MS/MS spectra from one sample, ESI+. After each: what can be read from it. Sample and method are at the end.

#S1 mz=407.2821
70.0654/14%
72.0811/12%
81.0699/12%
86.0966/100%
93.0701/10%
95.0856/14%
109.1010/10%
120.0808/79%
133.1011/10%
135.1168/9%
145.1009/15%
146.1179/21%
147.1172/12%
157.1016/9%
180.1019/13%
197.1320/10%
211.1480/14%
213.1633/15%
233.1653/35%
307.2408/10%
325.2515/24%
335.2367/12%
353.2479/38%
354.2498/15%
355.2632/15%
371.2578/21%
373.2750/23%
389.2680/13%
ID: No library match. No confident formula. Low-mass fragments fit 157.1016 C12H13+, 147.1172 C11H15+, 146.1179 C7H16NO2+, 145.1009 C11H13+, 135.1168 C10H15+, 133.1011 C10H13+, 109.1010 C8H13+, 95.0856 C7H11+, 93.0701 C7H9+, 86.0966 C5H12N+, 81.0699 C6H9+, 72.0811 C4H10N+, 70.0654 C4H8N+. Possible markers: 86.0966 (leucine or isoleucine immonium). RT = 204 s

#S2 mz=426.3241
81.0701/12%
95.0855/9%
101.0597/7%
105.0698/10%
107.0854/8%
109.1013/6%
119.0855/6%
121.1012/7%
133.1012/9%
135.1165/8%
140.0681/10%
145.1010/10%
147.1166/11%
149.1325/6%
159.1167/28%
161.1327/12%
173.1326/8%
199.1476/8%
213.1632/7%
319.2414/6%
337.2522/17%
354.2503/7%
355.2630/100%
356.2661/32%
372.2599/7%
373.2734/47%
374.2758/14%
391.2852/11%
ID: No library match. No confident formula. Low-mass fragments fit 173.1326 C13H17+, 161.1327 C12H17+, 159.1167 C12H15+, 149.1325 C11H17+, 147.1166 C11H15+, 145.1010 C11H13+, 135.1165 C10H15+, 133.1012 C10H13+, 121.1012 C9H13+, 119.0855 C9H11+, 109.1013 C8H13+, 107.0854 C8H11+, 105.0698 C8H9+, 95.0855 C7H11+, 81.0701 C6H9+. RT = 242 s

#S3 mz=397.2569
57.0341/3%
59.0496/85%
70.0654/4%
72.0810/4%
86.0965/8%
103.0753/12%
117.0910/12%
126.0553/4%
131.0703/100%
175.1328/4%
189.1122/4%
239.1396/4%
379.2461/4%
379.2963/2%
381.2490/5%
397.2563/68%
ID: Best ion formula, uncertain: C20H38NaO6+. Another ion of the same compound would help confirm this. Estimated probability 0.66. RT = 197 s.
Peak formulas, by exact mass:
- 59.0496 C3H7O+
- 103.0753 C5H11O2+
- 117.0910 C6H13O2+
- 131.0703 C6H11O3+
- 175.1328 C9H19O3+
- 189.1122 C9H17O4+
- 397.2563 C20H38NaO6+ (precursor)

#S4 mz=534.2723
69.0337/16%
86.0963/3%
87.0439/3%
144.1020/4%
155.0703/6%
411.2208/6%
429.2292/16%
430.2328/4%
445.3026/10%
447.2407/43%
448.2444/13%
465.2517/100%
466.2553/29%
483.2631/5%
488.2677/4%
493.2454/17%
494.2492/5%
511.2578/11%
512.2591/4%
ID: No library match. Formula candidates: C25H44NO9S+, score 0.31. Low-mass fragments fit 69.0337 C4H5O+. RT = 244 s

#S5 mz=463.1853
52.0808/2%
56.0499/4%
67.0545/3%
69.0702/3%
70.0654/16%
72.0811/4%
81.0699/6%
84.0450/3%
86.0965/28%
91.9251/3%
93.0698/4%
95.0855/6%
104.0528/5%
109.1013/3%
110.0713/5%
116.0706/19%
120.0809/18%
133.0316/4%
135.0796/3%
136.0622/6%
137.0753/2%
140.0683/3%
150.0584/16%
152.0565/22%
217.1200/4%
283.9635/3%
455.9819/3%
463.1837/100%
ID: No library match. No confident formula. Low-mass fragments fit 116.0706 C5H10NO2+, 109.1013 C8H13+, 95.0855 C7H11+, 93.0698 C7H9+, 86.0965 C5H12N+, 84.0450 C4H6NO+, 81.0699 C6H9+, 72.0811 C4H10N+, 70.0654 C4H8N+, 69.0702 C5H9+, 67.0545 C5H7+, 56.0499 C3H6N+. Possible markers: 86.0965 (leucine or isoleucine immonium), 70.0654 (proline immonium). RT = 212 s

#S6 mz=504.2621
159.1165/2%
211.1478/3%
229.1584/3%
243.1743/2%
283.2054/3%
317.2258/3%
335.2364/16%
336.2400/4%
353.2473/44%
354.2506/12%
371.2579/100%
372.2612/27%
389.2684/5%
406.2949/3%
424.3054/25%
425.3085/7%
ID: Best ion formula, uncertain: C24H42NO8S+. RT = 218 s

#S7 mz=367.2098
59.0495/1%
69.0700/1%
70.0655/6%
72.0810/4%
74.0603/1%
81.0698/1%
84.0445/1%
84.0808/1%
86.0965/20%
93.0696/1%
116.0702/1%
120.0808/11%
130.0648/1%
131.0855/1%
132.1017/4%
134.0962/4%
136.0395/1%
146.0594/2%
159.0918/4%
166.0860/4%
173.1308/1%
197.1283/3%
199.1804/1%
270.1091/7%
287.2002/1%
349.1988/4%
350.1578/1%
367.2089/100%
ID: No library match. Formula candidates: C19H28N4NaO2+, score 0.08. Losses from the precursor: H2O to 349.1988. Low-mass fragments fit 159.0918 C10H11N2+, 134.0962 C9H12N+, 130.0648 C9H8N+, 116.0702 C5H10NO2+, 93.0696 C7H9+, 86.0965 C5H12N+, 74.0603 C3H8NO+, 72.0810 C4H10N+, 70.0655 C4H8N+, 69.0700 C5H9+, 59.0495 C3H7O+. Possible markers: 159.0918 (tryptophan immonium), 86.0965 (leucine or isoleucine immonium), 70.0655 (proline immonium). RT = 189 s

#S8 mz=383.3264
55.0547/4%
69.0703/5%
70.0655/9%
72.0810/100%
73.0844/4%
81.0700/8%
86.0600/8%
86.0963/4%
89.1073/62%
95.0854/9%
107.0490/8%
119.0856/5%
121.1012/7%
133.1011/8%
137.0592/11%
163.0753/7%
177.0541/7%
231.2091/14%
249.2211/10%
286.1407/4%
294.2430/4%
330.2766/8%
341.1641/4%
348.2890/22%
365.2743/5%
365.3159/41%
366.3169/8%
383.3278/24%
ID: Tentatively the lipid FA 18:2;O2 amide of putrescine (C22H42N2O3, [M+H]+). Estimated probability 0.65. RT = 227 s.
Peak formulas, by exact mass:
- 69.0703 C5H9+
- 70.0655 C4H8N+
- 72.0810 C4H10N+
- 81.0700 C6H9+
- 86.0600 C4H8NO+
- 89.1073 C4H13N2+
- 95.0854 C7H11+
- 107.0490 C7H7O+
- 119.0856 C9H11+
- 121.1012 C9H13+
- 133.1011 C10H13+
- 137.0592 C8H9O2+
- 163.0753 C10H11O2+
- 249.2211 C17H29O+ (C5H14N2O2 lost)
- 294.2430 C18H32NO2+ (C4H11NO lost)
- 348.2890 C22H38NO2+ (H2O + NH3 lost)
- 365.3159 C22H41N2O2+ (H2O lost)
- 383.3278 C22H43N2O3+ (precursor)

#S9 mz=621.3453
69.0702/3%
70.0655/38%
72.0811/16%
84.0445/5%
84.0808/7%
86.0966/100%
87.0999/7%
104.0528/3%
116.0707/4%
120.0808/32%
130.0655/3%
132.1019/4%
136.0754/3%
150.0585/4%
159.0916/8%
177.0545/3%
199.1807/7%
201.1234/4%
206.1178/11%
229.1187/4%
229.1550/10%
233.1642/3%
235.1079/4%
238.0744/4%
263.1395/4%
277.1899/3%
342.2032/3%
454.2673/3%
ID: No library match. No confident formula. Low-mass fragments fit 159.0916 C10H11N2+, 86.0966 C5H12N+, 84.0808 C5H10N+, 72.0811 C4H10N+, 70.0655 C4H8N+. Possible markers: 86.0966 (leucine or isoleucine immonium), 70.0655 (proline immonium). RT = 196 s

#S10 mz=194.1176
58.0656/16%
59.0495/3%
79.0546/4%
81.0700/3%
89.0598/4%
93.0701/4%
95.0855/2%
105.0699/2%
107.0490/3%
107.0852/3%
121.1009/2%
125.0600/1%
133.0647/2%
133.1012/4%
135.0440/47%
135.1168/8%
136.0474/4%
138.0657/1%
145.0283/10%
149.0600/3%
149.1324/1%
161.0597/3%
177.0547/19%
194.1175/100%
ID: Best ion formula, uncertain: C11H16NO2+. Estimated probability 0.79. RT = 204 s.
Peak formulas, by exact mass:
- 58.0656 C3H8N+ (C8H8O2 lost)
- 59.0495 C3H7O+ (C8H9NO lost)
- 79.0546 C6H7+ (C5H9NO2 lost)
- 81.0700 C6H9+ (C5H7NO2 lost)
- 93.0701 C7H9+ (C4H7NO2 lost)
- 105.0699 C8H9+ (C3H7NO2 lost)
- 107.0490 C7H7O+ (C4H9NO lost)
- 107.0852 C8H11+ (C3H5NO2 lost)
- 121.1009 C9H13+ (C2H3NO2 lost)
- 133.0647 C9H9O+ (C2H7NO lost)
- 133.1012 C10H13+ (CH3NO2 lost)
- 135.0440 C8H7O2+ (C3H9N lost)
- 135.1168 C10H15+ (CHNO2 lost)
- 149.0600 C9H9O2+ (C2H7N lost)
- 194.1175 C11H16NO2+ (precursor)
Ranked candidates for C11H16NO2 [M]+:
- (4-carboxyphenyl)methyl-trimethylazanium, C[N+](C)(C)Cc1ccc(C(=O)O)cc1, p=0.16
- something else, p=0.84

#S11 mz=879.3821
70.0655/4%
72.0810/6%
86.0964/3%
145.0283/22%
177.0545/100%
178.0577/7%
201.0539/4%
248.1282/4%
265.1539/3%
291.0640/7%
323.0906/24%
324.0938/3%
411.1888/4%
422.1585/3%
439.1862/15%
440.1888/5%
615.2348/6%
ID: Best ion formula, uncertain: C48H55N4O12+. A better scan would help confirm this. Estimated probability 0.56. RT = 211 s.
Peak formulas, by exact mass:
- 70.0655 C4H8N+
- 72.0810 C4H10N+
- 145.0283 C9H5O2+
- 177.0545 C10H9O3+
- 291.0640 C18H11O4+
- 439.1862 C24H27N2O6+

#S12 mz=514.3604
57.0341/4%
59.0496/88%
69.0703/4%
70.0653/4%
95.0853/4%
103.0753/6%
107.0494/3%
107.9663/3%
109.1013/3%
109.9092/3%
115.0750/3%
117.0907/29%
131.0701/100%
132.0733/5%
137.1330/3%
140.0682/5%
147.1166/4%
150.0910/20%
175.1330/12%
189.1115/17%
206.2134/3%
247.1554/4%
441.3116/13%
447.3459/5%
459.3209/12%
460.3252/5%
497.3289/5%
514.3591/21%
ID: Best ion formula, uncertain: C24H52NO10+. Estimated probability 0.57. RT = 249 s.
Peak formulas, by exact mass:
- 59.0496 C3H7O+
- 69.0703 C5H9+
- 103.0753 C5H11O2+
- 117.0907 C6H13O2+
- 131.0701 C6H11O3+
- 150.0910 C9H12NO+
- 175.1330 C9H19O3+
- 189.1115 C9H17O4+
- 497.3289 C24H49O10+ (NH3 lost)
- 514.3591 C24H52NO10+ (precursor)

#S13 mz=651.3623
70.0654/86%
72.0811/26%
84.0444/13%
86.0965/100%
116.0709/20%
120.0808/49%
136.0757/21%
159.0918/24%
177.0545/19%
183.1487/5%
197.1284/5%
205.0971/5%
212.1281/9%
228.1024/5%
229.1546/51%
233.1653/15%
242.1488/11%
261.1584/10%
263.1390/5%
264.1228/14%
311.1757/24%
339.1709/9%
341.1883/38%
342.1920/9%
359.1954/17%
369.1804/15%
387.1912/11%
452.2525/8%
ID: Best ion formula, uncertain: C32H51N4O10+. A better scan would help confirm this. Estimated probability 0.65. RT = 189 s.
Peak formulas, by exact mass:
- 70.0654 C4H8N+
- 72.0811 C4H10N+
- 84.0444 C4H6NO+
- 86.0965 C5H12N+
- 116.0709 C5H10NO2+
- 136.0757 C8H10NO+
- 159.0918 C10H11N2+
- 177.0545 C10H9O3+
- 183.1487 C10H19N2O+
- 197.1284 C10H17N2O2+
- 205.0971 C11H13N2O2+
- 212.1281 C11H18NO3+
- 228.1024 C14H14NO2+
- 229.1546 C11H21N2O3+
- 233.1653 C14H21N2O+
- 242.1488 C11H20N3O3+
- 261.1584 C15H21N2O2+
- 263.1390 C14H19N2O3+
- 264.1228 C14H18NO4+
- 311.1757 C19H23N2O2+
- 339.1709 C20H23N2O3+
- 359.1954 C20H27N2O4+
- 369.1804 C21H25N2O4+
- 387.1912 C21H27N2O5+

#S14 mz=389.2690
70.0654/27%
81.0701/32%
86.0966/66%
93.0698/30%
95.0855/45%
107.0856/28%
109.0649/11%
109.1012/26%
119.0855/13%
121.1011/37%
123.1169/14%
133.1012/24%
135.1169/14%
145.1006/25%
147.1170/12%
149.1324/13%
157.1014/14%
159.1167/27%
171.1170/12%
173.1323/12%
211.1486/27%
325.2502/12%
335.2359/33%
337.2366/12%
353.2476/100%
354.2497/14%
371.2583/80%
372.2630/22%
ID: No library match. No confident formula. Losses from the precursor: H2O to 371.2583, 2 H2O to 353.2476. Low-mass fragments fit 173.1323 C13H17+, 171.1170 C13H15+, 159.1167 C12H15+, 157.1014 C12H13+, 149.1324 C11H17+, 147.1170 C11H15+, 145.1006 C11H13+, 135.1169 C10H15+, 133.1012 C10H13+, 123.1169 C9H15+, 121.1011 C9H13+, 119.0855 C9H11+, 109.1012 C8H13+, 109.0649 C7H9O+, 107.0856 C8H11+, 95.0855 C7H11+, 93.0698 C7H9+, 86.0966 C5H12N+, 81.0701 C6H9+, 70.0654 C4H8N+. Possible markers: 86.0966 (leucine or isoleucine immonium), 70.0654 (proline immonium). RT = 203 s

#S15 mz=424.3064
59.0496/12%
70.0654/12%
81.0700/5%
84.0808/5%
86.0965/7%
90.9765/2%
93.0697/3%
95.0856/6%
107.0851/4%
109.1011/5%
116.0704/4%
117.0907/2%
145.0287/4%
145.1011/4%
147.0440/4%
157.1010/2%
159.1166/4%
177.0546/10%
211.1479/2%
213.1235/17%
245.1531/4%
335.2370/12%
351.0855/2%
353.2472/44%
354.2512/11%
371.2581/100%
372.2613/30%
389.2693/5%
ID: Likely formula C24H38O5 ([M+NH4]+, ion C24H42NO5+). Likely class: Steroids and steroid derivatives. A better scan would help confirm this. Estimated probability 0.81. RT = 219 s.
Peak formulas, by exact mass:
- 59.0496 C3H7O+
- 81.0700 C6H9+
- 95.0856 C7H11+
- 109.1011 C8H13+
- 145.0287 C9H5O2+
- 147.0440 C9H7O2+
- 159.1166 C12H15+
- 177.0546 C10H9O3+
- 335.2370 C24H31O+ (H11NO4 lost)
- 353.2472 C24H33O2+ (H9NO3 lost)
- 371.2581 C24H35O3+ (2 H2O + NH3 lost)
- 389.2693 C24H37O4+ (H2O + NH3 lost)
Ranked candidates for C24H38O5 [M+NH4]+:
- 3-alpha-7-beta-12-keto, CC(CCC(=O)O)C1CCC2C3C(O)CC4CC(O)CCC4(C)C3CC(=O)C12C, p=0.24
- 7-Ketodeoxycholic acid, CC(CCC(=O)O)C1CCC2C3C(=O)CC4CC(O)CCC4(C)C3CC(O)C12C, p=0.12
- CC(CCC(=O)O)C1CCC2C(CC=O)C(C3(C)CCC(O)CC3=O)CCC12C, p=0.07
- 3beta,7alpha,12alpha-Trihydroxychol-5-en-24-oic Acid, CC(CCC(=O)O)C1CCC2C3C(O)C=C4CC(O)CCC4(C)C3CC(O)C12C, p=0.06
- 3-Dehydrocholic acid, CC(CCC(=O)O)C1CCC2C3C(O)CC4CC(=O)CCC4(C)C3CC(O)C12C, p=0.03
- something else, p=0.48

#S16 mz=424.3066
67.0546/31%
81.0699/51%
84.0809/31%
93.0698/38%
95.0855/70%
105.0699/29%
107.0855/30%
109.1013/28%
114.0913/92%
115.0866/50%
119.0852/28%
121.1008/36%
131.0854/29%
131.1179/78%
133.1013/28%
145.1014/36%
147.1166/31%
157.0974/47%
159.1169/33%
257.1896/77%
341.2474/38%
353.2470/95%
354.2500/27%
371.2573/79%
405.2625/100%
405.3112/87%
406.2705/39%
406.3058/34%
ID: Ion formula C24H42NO5+; adduct and structure open. Likely class: Steroids and steroid derivatives. A better scan would help confirm this. Estimated probability 0.98. RT = 251 s.
Peak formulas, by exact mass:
- 67.0546 C5H7+
- 81.0699 C6H9+
- 93.0698 C7H9+
- 95.0855 C7H11+
- 105.0699 C8H9+
- 107.0855 C8H11+
- 109.1013 C8H13+
- 119.0852 C9H11+
- 121.1008 C9H13+
- 131.0854 C10H11+
- 133.1013 C10H13+
- 145.1014 C11H13+
- 147.1166 C11H15+
- 159.1169 C12H15+
- 341.2474 C23H33O2+ (CH9NO3 lost)
- 353.2470 C24H33O2+ (H9NO3 lost)
- 371.2573 C24H35O3+ (2 H2O + NH3 lost)
- 406.2705 C24H38O5+•

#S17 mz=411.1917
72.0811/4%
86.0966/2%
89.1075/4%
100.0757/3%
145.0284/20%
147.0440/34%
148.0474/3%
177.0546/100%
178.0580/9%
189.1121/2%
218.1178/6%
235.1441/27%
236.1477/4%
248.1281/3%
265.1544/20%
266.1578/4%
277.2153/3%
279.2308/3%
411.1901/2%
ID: [M+H]+ of C23H26N2O5, probably COc1cc(C=CC(=O)NCCCCNC(=O)C=Cc2ccc(O)cc2)ccc1O. Likely class: Cinnamic acids and derivatives. Estimated probability 0.72. RT = 192 s.
Peak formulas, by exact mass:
- 145.0284 C9H5O2+
- 147.0440 C9H7O2+ coumaroyl acylium
- 177.0546 C10H9O3+ feruloyl acylium
- 218.1178 C13H16NO2+ (*CCCCNC(=O)C=Cc1ccc(O)cc1)
- 235.1441 C13H19N2O2+ (*NCCCCNC(=O)C=Cc1ccc(O)cc1)
- 265.1544 C14H21N2O3+ (C9H6O2 lost)
- 411.1901 C23H27N2O5+ (precursor)
Ranked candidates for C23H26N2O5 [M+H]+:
- COc1cc(C=CC(=O)NCCCCNC(=O)C=Cc2ccc(O)cc2)ccc1O, p=0.72
- Coumaroyl feruloylputrescine, COc1cc(C=CC(=O)N(CCCCN)C(=O)C=Cc2ccc(O)cc2)ccc1O, p=0.04
- something else, p=0.24

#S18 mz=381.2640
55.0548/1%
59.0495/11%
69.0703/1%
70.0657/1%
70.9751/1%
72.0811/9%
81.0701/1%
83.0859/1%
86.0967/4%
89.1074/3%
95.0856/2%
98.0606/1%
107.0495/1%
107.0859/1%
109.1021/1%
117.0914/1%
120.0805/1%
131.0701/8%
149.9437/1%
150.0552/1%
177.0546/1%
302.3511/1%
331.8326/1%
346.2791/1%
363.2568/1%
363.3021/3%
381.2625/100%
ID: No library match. No confident formula. Low-mass fragments fit 117.0914 C6H13O2+, 107.0859 C8H11+, 107.0495 C7H7O+, 98.0606 C5H8NO+, 95.0856 C7H11+, 89.1074 C4H13N2+, 86.0967 C5H12N+, 83.0859 C6H11+, 81.0701 C6H9+, 72.0811 C4H10N+, 70.0657 C4H8N+, 69.0703 C5H9+, 59.0495 C3H7O+, 55.0548 C4H7+. Possible markers: 86.0967 (leucine or isoleucine immonium). RT = 208 s

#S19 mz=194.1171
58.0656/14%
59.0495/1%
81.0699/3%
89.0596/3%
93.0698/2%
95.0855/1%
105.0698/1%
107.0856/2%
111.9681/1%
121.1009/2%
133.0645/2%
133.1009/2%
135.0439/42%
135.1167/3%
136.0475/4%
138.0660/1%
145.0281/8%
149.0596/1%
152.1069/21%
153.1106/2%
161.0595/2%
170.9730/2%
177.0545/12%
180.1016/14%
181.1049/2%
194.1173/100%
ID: Likely formula C11H15NO2 ([M+H]+, ion C11H16NO2+). Estimated probability 0.79. RT = 237 s.
Peak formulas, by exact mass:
- 58.0656 C3H8N+ (C8H8O2 lost)
- 81.0699 C6H9+ (C5H7NO2 lost)
- 93.0698 C7H9+ (C4H7NO2 lost)
- 121.1009 C9H13+ (C2H3NO2 lost)
- 135.0439 C8H7O2+ (C3H9N lost)
- 135.1167 C10H15+ (CHNO2 lost)
- 152.1069 C9H14NO+ (C2H2O lost)
- 180.1016 C10H14NO2+ (CH2 lost)
- 194.1173 C11H16NO2+ (precursor)

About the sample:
Organism or sample type: Mus musculus
Mass spectrometer: Q Exactive
Sample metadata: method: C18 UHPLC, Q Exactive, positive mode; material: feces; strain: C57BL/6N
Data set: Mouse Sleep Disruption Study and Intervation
